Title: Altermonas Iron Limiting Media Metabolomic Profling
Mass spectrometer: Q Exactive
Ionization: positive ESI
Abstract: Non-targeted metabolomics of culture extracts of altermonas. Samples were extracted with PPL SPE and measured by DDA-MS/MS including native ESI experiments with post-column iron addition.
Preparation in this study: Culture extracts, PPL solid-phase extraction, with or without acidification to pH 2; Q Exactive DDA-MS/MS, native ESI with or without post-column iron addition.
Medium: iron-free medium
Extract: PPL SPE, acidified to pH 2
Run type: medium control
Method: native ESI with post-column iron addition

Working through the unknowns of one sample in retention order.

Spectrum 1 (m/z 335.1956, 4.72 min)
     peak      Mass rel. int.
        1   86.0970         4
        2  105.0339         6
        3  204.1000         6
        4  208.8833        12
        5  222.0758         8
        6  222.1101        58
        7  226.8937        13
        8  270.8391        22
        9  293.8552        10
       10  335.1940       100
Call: Tentative composition C16H28N2NaO4+. Another ion of the same compound would help confirm this.

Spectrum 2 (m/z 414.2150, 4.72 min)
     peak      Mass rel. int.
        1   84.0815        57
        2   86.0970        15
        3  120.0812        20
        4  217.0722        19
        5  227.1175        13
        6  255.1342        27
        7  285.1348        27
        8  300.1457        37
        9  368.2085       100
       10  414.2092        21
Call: Losses from the precursor: CH2O2 to 368.2085. By mass alone: 120.0812 C8H10N+, 86.0970 C5H12N+, 84.0815 C5H10N+. Formula: undetermined. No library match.

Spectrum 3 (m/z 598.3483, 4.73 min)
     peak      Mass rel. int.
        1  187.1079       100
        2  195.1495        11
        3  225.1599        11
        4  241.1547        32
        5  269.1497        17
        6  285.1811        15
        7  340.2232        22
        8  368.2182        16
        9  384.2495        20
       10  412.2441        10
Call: Tentative formulas, best first: C33H48N3O7+, score 0.19. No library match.

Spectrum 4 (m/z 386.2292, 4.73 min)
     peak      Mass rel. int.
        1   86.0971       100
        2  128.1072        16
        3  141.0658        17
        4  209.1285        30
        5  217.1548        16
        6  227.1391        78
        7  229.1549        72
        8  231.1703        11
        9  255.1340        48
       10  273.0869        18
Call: Tentative composition C18H32N3O6+. Another ion of the same compound would help confirm this.
Peak assignments: m/z 255.1340 C12H19N2O4+; m/z 231.1703 C11H23N2O3+; m/z 229.1549 C11H21N2O3+; m/z 227.1391 C11H19N2O3+; m/z 217.1548 C10H21N2O3+; m/z 209.1285 C11H17N2O2+; m/z 141.0658 C6H9N2O2+; m/z 128.1072 C7H14NO+; m/z 86.0971 C5H12N+

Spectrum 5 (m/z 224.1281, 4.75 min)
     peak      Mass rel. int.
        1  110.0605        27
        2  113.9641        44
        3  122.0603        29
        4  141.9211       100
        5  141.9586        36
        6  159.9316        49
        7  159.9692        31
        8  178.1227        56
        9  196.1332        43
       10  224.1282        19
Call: Tentative composition C12H18NO3+. Much of the strong signal is not assigned to this ion.

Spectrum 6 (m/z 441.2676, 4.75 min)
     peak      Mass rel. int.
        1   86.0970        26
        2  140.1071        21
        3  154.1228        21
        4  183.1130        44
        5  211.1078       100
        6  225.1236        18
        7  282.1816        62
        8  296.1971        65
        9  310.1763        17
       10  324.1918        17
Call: By mass alone: 154.1228 C9H16NO+, 140.1071 C8H14NO+, 86.0970 C5H12N+. Formula: undetermined. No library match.

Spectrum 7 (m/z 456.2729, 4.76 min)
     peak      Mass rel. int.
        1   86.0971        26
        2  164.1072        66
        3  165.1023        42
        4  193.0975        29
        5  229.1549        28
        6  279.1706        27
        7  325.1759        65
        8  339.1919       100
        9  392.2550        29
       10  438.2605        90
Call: Tentative composition C22H38N3O7+. A better scan would help confirm this.
Peak assignments: m/z 438.2605 C22H36N3O6+; m/z 392.2550 C21H34N3O4+; m/z 339.1919 C17H27N2O5+; m/z 325.1759 C16H25N2O5+; m/z 279.1706 C15H23N2O3+; m/z 229.1549 C11H21N2O3+; m/z 193.0975 C10H13N2O2+; m/z 165.1023 C9H13N2O+; m/z 164.1072 C10H14NO+; m/z 86.0971 C5H12N+

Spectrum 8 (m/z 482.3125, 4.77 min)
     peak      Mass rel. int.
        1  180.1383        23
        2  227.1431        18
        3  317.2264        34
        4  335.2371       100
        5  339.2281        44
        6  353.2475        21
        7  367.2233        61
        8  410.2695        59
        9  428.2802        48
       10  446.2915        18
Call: Tentative composition C26H44NO7+. A better scan would help confirm this.
Peak assignments: m/z 446.2915 C26H40NO5+; m/z 428.2802 C26H38NO4+; m/z 410.2695 C26H36NO3+; m/z 353.2475 C24H33O2+; m/z 335.2371 C24H31O+; m/z 317.2264 C24H29+; m/z 227.1431 C16H19O+; m/z 180.1383 C11H18NO+

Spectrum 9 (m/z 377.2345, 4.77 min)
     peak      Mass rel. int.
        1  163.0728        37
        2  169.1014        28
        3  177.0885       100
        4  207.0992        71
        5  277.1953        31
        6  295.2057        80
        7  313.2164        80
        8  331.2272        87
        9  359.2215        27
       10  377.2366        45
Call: By mass alone: 169.1014 C13H13+. Formula: undetermined. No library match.

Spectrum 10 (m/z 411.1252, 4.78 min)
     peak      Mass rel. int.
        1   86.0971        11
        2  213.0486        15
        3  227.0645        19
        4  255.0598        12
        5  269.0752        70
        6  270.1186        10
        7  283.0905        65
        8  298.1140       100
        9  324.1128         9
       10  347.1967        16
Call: By mass alone: 86.0971 C5H12N+. Formula: undetermined. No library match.

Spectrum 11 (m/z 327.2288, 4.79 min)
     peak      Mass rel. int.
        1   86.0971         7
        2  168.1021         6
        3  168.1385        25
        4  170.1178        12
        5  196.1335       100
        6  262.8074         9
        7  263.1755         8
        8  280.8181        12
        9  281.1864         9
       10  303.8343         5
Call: Tentative composition C17H31N2O4+.
Peak assignments: m/z 281.1864 C15H25N2O3+; m/z 263.1755 C15H23N2O2+; m/z 196.1335 C11H18NO2+; m/z 170.1178 C9H16NO2+; m/z 168.1385 C10H18NO+; m/z 168.1021 C9H14NO2+; m/z 86.0971 C5H12N+

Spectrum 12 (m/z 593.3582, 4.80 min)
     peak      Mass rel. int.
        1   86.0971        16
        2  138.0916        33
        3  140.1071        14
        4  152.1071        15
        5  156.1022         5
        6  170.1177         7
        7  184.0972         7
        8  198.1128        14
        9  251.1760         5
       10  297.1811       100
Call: The ion at 297.1811 would be the monomer if this is a proton-bound dimer. By mass alone: 156.1022 C8H14NO2+, 152.1071 C9H14NO+, 140.1071 C8H14NO+, 138.0916 C8H12NO+, 86.0971 C5H12N+. Tentative formulas, best first: C35H49N2O6+, score 0.30. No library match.

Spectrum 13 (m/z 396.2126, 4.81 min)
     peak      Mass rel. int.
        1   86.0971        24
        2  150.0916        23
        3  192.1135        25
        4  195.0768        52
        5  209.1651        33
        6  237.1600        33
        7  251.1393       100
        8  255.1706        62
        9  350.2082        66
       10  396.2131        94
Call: Ion C19H30N3O6+, likely [M+H]+ of C19H29N3O6; structure open. A better scan would help confirm this.
Peak assignments: m/z 396.2131 C19H30N3O6+ precursor; m/z 350.2082 C18H28N3O4+; m/z 255.1706 C13H23N2O3+; m/z 251.1393 C13H19N2O3+; m/z 237.1600 C13H21N2O2+; m/z 209.1651 C12H21N2O+; m/z 195.0768 C9H11N2O3+; m/z 192.1135 C10H14N3O+; m/z 150.0916 C9H12NO+; m/z 86.0971 C5H12N+

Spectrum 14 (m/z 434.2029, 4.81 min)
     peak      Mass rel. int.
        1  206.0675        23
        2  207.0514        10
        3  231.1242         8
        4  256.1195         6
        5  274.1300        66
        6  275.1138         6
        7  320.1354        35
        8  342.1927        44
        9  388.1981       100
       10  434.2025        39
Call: Losses from the precursor: CH2O2 to 388.1981. Formula: undetermined. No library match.

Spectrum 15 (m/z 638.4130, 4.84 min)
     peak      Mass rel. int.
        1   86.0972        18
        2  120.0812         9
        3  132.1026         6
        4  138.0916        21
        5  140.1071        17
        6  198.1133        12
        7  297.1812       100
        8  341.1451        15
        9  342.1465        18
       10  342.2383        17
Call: By mass alone: 140.1071 C8H14NO+, 138.0916 C8H12NO+, 132.1026 C6H14NO2+, 120.0812 C8H10N+, 86.0972 C5H12N+. Formula: undetermined. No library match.

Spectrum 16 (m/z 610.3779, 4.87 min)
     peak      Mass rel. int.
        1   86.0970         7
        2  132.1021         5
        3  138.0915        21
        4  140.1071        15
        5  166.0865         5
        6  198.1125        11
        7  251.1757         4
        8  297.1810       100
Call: By mass alone: 140.1071 C8H14NO+, 138.0915 C8H12NO+, 86.0970 C5H12N+. Formula: undetermined. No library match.

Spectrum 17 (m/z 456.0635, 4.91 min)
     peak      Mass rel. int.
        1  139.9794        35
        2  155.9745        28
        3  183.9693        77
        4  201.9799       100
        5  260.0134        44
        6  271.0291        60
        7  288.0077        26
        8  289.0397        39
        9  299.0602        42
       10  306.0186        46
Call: Likely iron adduct ion: FeC14H26NO10S+.

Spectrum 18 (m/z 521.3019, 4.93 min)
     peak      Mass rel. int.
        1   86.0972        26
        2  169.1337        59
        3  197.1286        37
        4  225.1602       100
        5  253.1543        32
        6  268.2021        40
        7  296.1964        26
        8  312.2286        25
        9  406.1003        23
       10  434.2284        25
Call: By mass alone: 169.1337 C9H17N2O+, 86.0972 C5H12N+. Formula: undetermined. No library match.

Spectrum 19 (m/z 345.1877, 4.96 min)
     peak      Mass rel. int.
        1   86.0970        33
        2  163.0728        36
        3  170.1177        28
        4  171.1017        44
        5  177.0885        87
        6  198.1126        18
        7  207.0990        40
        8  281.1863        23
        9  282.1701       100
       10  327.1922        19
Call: By mass alone: 86.0970 C5H12N+. Formula: undetermined. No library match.

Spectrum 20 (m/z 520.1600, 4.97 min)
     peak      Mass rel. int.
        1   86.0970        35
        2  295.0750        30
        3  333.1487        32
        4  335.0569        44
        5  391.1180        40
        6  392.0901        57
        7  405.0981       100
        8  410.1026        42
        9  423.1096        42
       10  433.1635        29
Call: Losses from the precursor: C5H7NO3 to 391.1180. By mass alone: 86.0970 C5H12N+. Formula: undetermined. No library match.

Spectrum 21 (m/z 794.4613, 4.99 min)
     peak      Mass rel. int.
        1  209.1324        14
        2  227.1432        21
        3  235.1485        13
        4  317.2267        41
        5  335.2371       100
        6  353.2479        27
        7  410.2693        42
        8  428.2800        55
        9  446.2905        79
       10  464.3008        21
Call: Formula: undetermined. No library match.

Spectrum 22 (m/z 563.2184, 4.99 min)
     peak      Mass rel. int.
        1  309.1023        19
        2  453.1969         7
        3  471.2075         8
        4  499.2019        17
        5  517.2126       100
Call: Losses from the precursor: CH2O2 to 517.2126, CH2O2 + H2O to 499.2019. Tentative formulas, best first: C34H31N2O6+, score 0.76. The first would be C34H30N2O6 as [M+H]+. Under C34H31N2O6+: main product ions: 517.2126 C33H29N2O4+, 499.2019 C33H27N2O3+, 471.2075 C32H27N2O2+, 453.1969 C32H25N2O+, 309.1023 C21H13N2O+. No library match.

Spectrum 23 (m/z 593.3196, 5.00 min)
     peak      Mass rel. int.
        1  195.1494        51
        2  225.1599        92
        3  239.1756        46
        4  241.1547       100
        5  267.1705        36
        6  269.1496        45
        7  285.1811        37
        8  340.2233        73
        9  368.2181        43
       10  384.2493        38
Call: Tentative composition C29H45N4O9+. A better scan would help confirm this.
Peak assignments: m/z 384.2493 C19H34N3O5+; m/z 368.2181 C18H30N3O5+; m/z 340.2233 C17H30N3O4+; m/z 285.1811 C14H25N2O4+; m/z 269.1496 C13H21N2O4+; m/z 267.1705 C14H23N2O3+; m/z 241.1547 C12H21N2O3+; m/z 239.1756 C13H23N2O2+; m/z 225.1599 C12H21N2O2+; m/z 195.1494 C11H19N2O+

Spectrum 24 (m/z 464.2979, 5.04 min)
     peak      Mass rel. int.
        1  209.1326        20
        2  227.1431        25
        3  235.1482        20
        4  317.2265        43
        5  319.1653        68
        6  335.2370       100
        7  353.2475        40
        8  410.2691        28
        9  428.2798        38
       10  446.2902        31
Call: [M+H]+ of C26H41NO6; a weak lead is 7-oxo-glycodeoxycholate, CC(CCC(=O)NCC(=O)O)C1CCC2C3C(=O)CC4CC(O)CCC4(C)C3CC(O)C12C or something close to it.
Peak assignments: m/z 446.2902 C26H40NO5+; m/z 428.2798 C26H38NO4+; m/z 410.2691 C26H36NO3+; m/z 353.2475 C24H33O2+; m/z 335.2370 C24H31O+; m/z 317.2265 C24H29+; m/z 235.1482 C18H19+; m/z 227.1431 C16H19O+; m/z 209.1326 C16H17+
Possible structures for C26H41NO6 [M+H]+ (probability): 7-oxo-glycodeoxycholate, CC(CCC(=O)NCC(=O)O)C1CCC2C3C(=O)CC4CC(O)CCC4(C)C3CC(O)C12C, p=0.40; other, p=0.60

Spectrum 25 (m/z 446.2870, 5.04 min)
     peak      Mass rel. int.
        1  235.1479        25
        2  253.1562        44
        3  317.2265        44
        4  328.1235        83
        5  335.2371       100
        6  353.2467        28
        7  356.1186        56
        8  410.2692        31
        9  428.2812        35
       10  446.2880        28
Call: Formula: undetermined. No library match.

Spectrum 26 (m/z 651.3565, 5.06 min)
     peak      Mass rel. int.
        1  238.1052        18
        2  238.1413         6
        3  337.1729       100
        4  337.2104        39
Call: Ion C30H52N4NaO10+, likely [2M+Na]+ of C15H26N2O5; structure open. Another ion of the same compound would help confirm this.
Peak assignments: m/z 337.2104 C16H30N2NaO4+; m/z 238.1413 C11H21NNaO3+; m/z 238.1052 C10H17NNaO4+

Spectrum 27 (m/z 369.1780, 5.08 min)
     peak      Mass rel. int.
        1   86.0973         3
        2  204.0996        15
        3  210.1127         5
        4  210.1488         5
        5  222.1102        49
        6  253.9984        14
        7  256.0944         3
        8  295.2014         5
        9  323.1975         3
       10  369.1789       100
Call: [M+Na]+ of C19H26N2O4; a weak lead is CCCC(=O)N1CCCCC1C(=O)NC(Cc1ccccc1)C(=O)O or something close to it. Likely class: Carboxylic acids and derivatives.
Peak assignments: m/z 369.1789 C19H26N2NaO4+ precursor; m/z 256.0944 C13H15NNaO3+; m/z 222.1102 C10H17NNaO3+; m/z 210.1488 C12H20NO2+; m/z 210.1127 C11H16NO3+; m/z 204.0996 C10H15NNaO2+; m/z 86.0973 C5H12N+

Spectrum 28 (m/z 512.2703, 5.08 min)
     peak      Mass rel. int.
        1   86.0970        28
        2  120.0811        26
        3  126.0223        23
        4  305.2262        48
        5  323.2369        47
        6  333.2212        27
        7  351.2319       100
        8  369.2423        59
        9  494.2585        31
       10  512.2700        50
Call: Ion C26H42NO7S+, likely [M+H]+ of C26H41NO7S; structure open.
Peak assignments: m/z 512.2700 C26H42NO7S+ precursor; m/z 494.2585 C26H40NO6S+; m/z 369.2423 C24H33O3+; m/z 351.2319 C24H31O2+; m/z 333.2212 C24H29O+; m/z 323.2369 C23H31O+; m/z 305.2262 C23H29+; m/z 126.0223 C2H8NO3S+; m/z 120.0811 C8H10N+; m/z 86.0970 C5H12N+

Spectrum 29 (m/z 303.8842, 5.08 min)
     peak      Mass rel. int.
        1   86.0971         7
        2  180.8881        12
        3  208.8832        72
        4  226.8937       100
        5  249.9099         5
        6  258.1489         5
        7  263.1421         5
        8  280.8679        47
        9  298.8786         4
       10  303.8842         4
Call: Reads as inorganic or metal-containing ion.

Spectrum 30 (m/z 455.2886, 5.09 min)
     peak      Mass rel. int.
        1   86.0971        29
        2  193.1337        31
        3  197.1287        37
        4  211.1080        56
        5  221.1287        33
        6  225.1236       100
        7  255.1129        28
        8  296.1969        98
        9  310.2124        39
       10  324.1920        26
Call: Tentative composition C22H39N4O6+. A better scan would help confirm this.
Peak assignments: m/z 324.1920 C16H26N3O4+; m/z 310.2124 C16H28N3O3+; m/z 296.1969 C15H26N3O3+; m/z 225.1236 C11H17N2O3+; m/z 221.1287 C12H17N2O2+; m/z 211.1080 C10H15N2O3+; m/z 197.1287 C10H17N2O2+; m/z 193.1337 C11H17N2O+; m/z 86.0971 C5H12N+

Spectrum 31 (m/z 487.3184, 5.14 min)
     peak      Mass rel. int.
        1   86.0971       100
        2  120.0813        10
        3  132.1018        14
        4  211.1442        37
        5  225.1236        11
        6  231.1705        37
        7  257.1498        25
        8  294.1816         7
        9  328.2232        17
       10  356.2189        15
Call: By mass alone: 120.0813 C8H10N+, 86.0971 C5H12N+. Formula: undetermined. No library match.

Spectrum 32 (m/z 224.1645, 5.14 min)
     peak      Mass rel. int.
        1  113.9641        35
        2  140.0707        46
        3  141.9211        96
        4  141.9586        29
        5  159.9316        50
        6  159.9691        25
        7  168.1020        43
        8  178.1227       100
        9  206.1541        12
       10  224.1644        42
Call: Tentative composition C13H22NO2+. The call may need more than this one scan.

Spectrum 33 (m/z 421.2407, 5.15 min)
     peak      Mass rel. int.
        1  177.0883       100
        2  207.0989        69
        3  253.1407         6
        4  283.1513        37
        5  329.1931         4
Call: [M+H]+ of C16H32N6O7, probably COCOCN(COC)c1nc(N(COC)COC)nc(N(COC)COC)n1.
Peak assignments: m/z 329.1931 C13H25N6O4+; m/z 283.1513 C10H23N2O7+; m/z 253.1407 C9H21N2O6+; m/z 207.0989 C8H11N6O+; m/z 177.0883 C7H9N6+
Possible structures for C16H32N6O7 [M+H]+ (probability): COCOCN(COC)c1nc(N(COC)COC)nc(N(COC)COC)n1, p=0.76; other, p=0.24

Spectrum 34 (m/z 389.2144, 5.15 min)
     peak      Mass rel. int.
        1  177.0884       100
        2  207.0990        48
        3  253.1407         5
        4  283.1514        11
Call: Ion C15H29N6O6+, likely [M+H]+ of C15H28N6O6; structure open.
Peak assignments: m/z 283.1514 C11H19N6O3+; m/z 207.0990 C8H11N6O+; m/z 177.0884 C7H9N6+
Possible structures for C15H28N6O6 [M+H]+ (probability): COCN(COC)c1nc(N(COC)COC)nc(N2COC(C)OC2)n1, p=0.10; COCN(COC)c1nc(N(COC)COC)nc(N(COC)C(C)=O)n1 (in silico), p=0.03; other, p=0.87
